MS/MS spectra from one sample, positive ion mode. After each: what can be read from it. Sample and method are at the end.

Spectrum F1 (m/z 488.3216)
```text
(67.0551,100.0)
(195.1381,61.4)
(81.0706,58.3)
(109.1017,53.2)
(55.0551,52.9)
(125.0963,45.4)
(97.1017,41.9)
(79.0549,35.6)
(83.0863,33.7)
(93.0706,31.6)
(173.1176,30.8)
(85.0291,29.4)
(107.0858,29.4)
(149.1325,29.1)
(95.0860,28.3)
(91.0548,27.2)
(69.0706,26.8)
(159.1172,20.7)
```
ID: C25H46NO8+; most likely C25H42O8 as [M+NH4]+. No structure assigned. Energy setting: 27.5.
Peak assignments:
- 55.0551: C4H7+
- 67.0551: C5H7+
- 69.0706: C5H9+
- 79.0549: C6H7+
- 81.0706: C6H9+
- 83.0863: C6H11+
- 85.0291: C4H5O2+
- 91.0548: C7H7+
- 93.0706: C7H9+
- 95.0860: C7H11+
- 97.1017: C7H13+
- 107.0858: C8H11+
- 109.1017: C8H13+
- 125.0963: C8H13O+
- 149.1325: C11H17+
- 159.1172: C12H15+
- 173.1176: C9H17O3+
- 195.1381: C12H19O2+

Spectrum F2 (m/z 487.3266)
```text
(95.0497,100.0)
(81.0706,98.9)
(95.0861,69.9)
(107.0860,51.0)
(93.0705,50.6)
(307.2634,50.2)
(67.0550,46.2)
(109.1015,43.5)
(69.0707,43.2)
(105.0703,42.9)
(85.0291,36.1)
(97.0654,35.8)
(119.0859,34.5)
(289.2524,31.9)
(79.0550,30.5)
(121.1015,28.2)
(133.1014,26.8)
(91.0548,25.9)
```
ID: Best ion formula, uncertain: C26H47O8+. Energy setting: 27.5.
Peak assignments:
- 67.0550: C5H7+
- 69.0707: C5H9+
- 79.0550: C6H7+
- 81.0706: C6H9+
- 85.0291: C4H5O2+
- 91.0548: C7H7+
- 93.0705: C7H9+
- 95.0497: C6H7O+
- 95.0861: C7H11+
- 97.0654: C6H9O+
- 105.0703: C8H9+
- 107.0860: C8H11+
- 109.1015: C8H13+
- 119.0859: C9H11+
- 121.1015: C9H13+
- 133.1014: C10H13+
- 307.2634: C20H35O2+

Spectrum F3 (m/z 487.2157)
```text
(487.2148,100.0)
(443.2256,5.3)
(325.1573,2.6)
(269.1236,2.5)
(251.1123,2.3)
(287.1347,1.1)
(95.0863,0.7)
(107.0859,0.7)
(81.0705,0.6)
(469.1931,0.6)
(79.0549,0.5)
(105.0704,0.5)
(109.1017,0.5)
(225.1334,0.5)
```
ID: Small ions: 109.1017 C8H13+, 107.0859 C8H11+, 105.0704 C8H9+, 95.0863 C7H11+, 81.0705 C6H9+, 79.0549 C6H7+. No confident formula. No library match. Energy setting: 27.5.

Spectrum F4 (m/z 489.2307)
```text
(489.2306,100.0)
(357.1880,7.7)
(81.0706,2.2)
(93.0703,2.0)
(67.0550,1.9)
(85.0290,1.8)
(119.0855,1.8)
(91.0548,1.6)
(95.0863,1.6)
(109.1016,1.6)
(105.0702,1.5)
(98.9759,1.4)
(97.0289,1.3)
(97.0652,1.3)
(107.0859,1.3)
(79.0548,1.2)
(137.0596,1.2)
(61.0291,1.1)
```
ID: Small ions: 119.0855 C9H11+, 109.1016 C8H13+, 107.0859 C8H11+, 105.0702 C8H9+, 97.0652 C6H9O+, 97.0289 C5H5O2+, 95.0863 C7H11+, 93.0703 C7H9+, 91.0548 C7H7+, 85.0290 C4H5O2+, 81.0706 C6H9+, 79.0548 C6H7+. Commonly read as 91.0548 (benzyl or tropylium), though other structures fit. No confident formula. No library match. Energy setting: 27.5.

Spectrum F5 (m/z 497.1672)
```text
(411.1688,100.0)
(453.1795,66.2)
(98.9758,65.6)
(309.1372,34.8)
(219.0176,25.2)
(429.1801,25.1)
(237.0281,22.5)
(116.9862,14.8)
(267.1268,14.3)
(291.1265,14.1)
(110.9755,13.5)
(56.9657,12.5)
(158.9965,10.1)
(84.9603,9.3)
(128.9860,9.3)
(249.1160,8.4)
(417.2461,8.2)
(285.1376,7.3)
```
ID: Mass differences fit CO2 to 453.1795, C3H2O3 to 411.1688. No confident formula. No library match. Energy setting: 27.5.

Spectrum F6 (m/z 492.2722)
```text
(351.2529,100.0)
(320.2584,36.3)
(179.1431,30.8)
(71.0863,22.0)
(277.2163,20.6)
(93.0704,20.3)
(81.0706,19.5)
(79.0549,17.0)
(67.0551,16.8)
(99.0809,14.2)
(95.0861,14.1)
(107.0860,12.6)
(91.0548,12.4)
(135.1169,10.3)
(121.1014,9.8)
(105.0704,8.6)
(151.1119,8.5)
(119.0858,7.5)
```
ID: Best ion formula, uncertain: C23H43NO8P+. Energy setting: 27.5.
Peak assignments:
- 67.0551: C5H7+
- 71.0863: C5H11+
- 79.0549: C6H7+
- 81.0706: C6H9+
- 91.0548: C7H7+
- 93.0704: C7H9+
- 95.0861: C7H11+
- 99.0809: C6H11O+
- 105.0704: C8H9+
- 107.0860: C8H11+
- 119.0858: C9H11+
- 121.1014: C9H13+
- 135.1169: C10H15+
- 151.1119: C10H15O+
- 179.1431: C12H19O+
- 277.2163: C18H29O2+
- 320.2584: C20H34NO2+

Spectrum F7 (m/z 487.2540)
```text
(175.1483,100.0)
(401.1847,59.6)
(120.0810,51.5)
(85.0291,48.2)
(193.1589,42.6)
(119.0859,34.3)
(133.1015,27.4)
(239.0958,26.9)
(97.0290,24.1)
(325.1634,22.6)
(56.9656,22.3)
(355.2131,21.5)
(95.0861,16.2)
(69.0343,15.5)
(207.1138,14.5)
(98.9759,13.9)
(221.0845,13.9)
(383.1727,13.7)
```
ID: Mass differences fit C5H8O4 to 355.2131. Small ions: 133.1015 C10H13+, 120.0810 C8H10N+, 119.0859 C9H11+, 97.0290 C5H5O2+, 95.0861 C7H11+, 85.0291 C4H5O2+. Commonly read as 120.0810 (phenylalanine immonium), though other structures fit. No confident formula. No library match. Energy setting: 27.5.

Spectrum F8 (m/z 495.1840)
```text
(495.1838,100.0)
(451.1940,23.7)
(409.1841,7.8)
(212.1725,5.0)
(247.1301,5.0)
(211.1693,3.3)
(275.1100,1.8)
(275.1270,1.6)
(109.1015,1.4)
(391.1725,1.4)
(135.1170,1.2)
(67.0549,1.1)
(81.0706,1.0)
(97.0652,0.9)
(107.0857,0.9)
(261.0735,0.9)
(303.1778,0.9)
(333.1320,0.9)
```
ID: C22H32NaO11+; most likely C22H32O11 as [M+Na]+. No structure assigned. Energy setting: 27.5.
Peak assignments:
- 67.0549: C5H7+
- 81.0706: C6H9+
- 109.1015: C8H13+
- 135.1170: C10H15+
- 211.1693: C13H23O2+
- 275.1100: C10H20NaO7+
- 275.1270: C14H20NaO4+
- 409.1841: C19H30NaO8+ (C3H2O3 lost)
- 451.1940: C21H32NaO9+ (CO2 lost)
- 495.1838: C22H32NaO11+ (precursor)

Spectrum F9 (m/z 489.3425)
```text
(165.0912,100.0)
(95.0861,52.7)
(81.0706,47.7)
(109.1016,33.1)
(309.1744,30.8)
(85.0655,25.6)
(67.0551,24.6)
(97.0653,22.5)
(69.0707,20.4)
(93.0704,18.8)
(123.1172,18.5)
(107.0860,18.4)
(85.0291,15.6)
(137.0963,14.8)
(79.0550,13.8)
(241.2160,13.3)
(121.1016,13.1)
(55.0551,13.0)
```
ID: Best ion formula, uncertain: C26H49O8+. Energy setting: 27.5.
Peak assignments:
- 55.0551: C4H7+
- 67.0551: C5H7+
- 69.0707: C5H9+
- 79.0550: C6H7+
- 81.0706: C6H9+
- 85.0291: C4H5O2+
- 85.0655: C5H9O+
- 93.0704: C7H9+
- 95.0861: C7H11+
- 97.0653: C6H9O+
- 107.0860: C8H11+
- 109.1016: C8H13+
- 121.1016: C9H13+
- 123.1172: C9H15+
- 137.0963: C9H13O+
- 165.0912: C10H13O2+
- 241.2160: C15H29O2+

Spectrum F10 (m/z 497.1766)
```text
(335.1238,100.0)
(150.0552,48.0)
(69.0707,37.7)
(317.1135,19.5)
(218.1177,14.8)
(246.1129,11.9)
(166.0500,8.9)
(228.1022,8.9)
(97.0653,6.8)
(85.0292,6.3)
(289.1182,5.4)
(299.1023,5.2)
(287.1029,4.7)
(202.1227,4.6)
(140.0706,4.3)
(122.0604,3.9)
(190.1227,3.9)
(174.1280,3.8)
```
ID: C22H29N2O11+; most likely C22H28N2O11 as [M+H]+. No structure assigned. Energy setting: 27.5.
Peak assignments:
- 69.0707: C5H9+
- 85.0292: C4H5O2+
- 97.0653: C6H9O+
- 140.0706: C7H10NO2+
- 150.0552: C8H8NO2+
- 166.0500: C8H8NO3+
- 202.1227: C13H16NO+
- 218.1177: C13H16NO2+
- 228.1022: C14H14NO2+
- 246.1129: C14H16NO3+
- 287.1029: C15H15N2O4+
- 289.1182: C15H17N2O4+
- 317.1135: C16H17N2O5+
- 335.1238: C16H19N2O6+

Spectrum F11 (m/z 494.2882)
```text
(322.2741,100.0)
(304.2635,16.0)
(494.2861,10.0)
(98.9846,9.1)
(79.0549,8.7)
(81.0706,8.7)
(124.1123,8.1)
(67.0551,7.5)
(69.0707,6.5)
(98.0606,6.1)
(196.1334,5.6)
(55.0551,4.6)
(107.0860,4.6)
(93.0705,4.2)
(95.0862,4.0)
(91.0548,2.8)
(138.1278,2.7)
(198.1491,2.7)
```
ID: Tentative formulas, best first: C23H45NO8P+ (score 0.82, explains 83%). If right, neutral C23H44NO8P, [M+H]+. Under C23H45NO8P+: fragment formulas: 322.2741 C20H36NO2+, 304.2635 C20H34NO+, 196.1334 C11H18NO2+, 124.1123 C8H14N+, 107.0860 C8H11+, 98.9846 H4O4P+, 98.0606 C5H8NO+, 95.0862 C7H11+, 93.0705 C7H9+, 81.0706 C6H9+, 79.0549 C6H7+, 69.0707 C5H9+, 67.0551 C5H7+, 55.0551 C4H7+. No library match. Energy setting: 27.5.

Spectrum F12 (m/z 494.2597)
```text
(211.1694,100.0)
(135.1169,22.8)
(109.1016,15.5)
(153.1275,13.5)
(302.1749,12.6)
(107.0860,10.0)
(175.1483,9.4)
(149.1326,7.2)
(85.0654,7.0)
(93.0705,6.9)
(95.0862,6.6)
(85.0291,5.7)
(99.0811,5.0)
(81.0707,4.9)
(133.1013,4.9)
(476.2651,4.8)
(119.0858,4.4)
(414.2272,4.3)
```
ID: C22H40NO11+; most likely C22H36O11 as [M+NH4]+. No structure assigned. Energy setting: 27.5.
Peak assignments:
- 81.0707: C6H9+
- 85.0291: C4H5O2+
- 85.0654: C5H9O+
- 93.0705: C7H9+
- 95.0862: C7H11+
- 99.0811: C6H11O+
- 107.0860: C8H11+
- 109.1016: C8H13+
- 119.0858: C9H11+
- 133.1013: C10H13+
- 135.1169: C10H15+
- 149.1326: C11H17+
- 153.1275: C10H17O+
- 175.1483: C13H19+
- 211.1694: C13H23O2+

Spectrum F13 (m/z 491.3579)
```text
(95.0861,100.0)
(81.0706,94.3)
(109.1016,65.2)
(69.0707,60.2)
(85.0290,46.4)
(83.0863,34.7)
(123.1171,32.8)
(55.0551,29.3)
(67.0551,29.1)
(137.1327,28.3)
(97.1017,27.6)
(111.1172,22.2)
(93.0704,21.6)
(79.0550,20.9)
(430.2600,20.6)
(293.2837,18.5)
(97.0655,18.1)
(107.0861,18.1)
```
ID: Tentative formulas, best first: C26H51O8+ (score 0.68, explains 72%). If right, neutral C26H50O8, [M+H]+. Under C26H51O8+: fragment formulas: 137.1327 C10H17+, 123.1171 C9H15+, 111.1172 C8H15+, 109.1016 C8H13+, 107.0861 C8H11+, 97.1017 C7H13+, 97.0655 C6H9O+, 95.0861 C7H11+, 93.0704 C7H9+, 85.0290 C4H5O2+, 83.0863 C6H11+, 81.0706 C6H9+, 79.0550 C6H7+, 69.0707 C5H9+, 67.0551 C5H7+, 55.0551 C4H7+. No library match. Energy setting: 27.5.

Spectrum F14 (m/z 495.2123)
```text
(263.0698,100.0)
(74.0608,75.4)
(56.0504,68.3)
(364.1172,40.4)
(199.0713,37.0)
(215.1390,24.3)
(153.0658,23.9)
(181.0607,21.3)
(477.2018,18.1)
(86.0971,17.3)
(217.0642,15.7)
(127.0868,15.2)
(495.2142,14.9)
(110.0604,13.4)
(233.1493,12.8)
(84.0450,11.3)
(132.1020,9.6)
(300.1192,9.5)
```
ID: Small ions: 153.0658 C7H9N2O2+, 132.1020 C6H14NO2+, 127.0868 C6H11N2O+, 110.0604 C6H8NO+, 86.0971 C5H12N+, 84.0450 C4H6NO+. Commonly read as 86.0971 (leucine or isoleucine immonium), though other structures fit. No confident formula. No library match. Energy setting: 27.5.

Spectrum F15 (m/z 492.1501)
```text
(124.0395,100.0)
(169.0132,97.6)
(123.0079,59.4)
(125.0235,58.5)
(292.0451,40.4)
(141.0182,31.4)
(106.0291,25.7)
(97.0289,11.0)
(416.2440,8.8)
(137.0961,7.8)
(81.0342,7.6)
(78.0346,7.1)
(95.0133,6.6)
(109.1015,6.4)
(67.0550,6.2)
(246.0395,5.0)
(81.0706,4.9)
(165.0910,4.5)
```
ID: Tentative formulas, best first: C23H26NO11+ (score 0.89, explains 83%). Under C23H26NO11+: fragment formulas: 246.0395 C12H8NO5+, 169.0132 C7H5O5+, 165.0910 C10H13O2+, 141.0182 C6H5O4+, 137.0961 C9H13O+, 125.0235 C6H5O3+, 109.1015 C8H13+, 97.0289 C5H5O2+, 95.0133 C5H3O2+, 81.0706 C6H9+, 81.0342 C5H5O+, 67.0550 C5H7+. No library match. Energy setting: 27.5.

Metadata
Source given for the study: Boehmeria nivea
Acquired on: Q Exactive
Study: Reference metabolome of Boehmeria nivea, several tissues, redundant spectra removed
